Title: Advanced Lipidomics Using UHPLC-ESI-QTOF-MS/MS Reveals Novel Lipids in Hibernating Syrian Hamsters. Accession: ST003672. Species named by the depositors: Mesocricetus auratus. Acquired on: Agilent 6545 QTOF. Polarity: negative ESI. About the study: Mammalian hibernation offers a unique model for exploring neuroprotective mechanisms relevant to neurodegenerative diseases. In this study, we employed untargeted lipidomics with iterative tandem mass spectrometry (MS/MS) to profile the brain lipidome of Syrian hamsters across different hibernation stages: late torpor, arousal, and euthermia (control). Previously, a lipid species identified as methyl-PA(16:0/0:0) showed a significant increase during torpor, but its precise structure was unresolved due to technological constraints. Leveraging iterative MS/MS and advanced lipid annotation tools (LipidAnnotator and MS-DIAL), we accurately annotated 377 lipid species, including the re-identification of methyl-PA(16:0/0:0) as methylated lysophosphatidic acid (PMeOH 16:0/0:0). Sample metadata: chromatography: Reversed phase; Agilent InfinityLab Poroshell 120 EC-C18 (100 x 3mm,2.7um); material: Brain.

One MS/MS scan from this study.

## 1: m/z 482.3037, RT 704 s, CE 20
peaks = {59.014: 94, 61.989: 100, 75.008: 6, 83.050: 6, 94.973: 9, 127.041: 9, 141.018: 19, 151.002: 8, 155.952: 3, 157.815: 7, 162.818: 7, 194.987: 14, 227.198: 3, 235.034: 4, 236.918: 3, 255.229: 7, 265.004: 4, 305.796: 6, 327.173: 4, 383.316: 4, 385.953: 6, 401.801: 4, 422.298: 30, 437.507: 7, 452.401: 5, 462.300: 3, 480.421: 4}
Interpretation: Fragments with one fitting formula: 75.008 C2H3O3-, 59.014 C2H3O2-. Formula: undetermined. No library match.
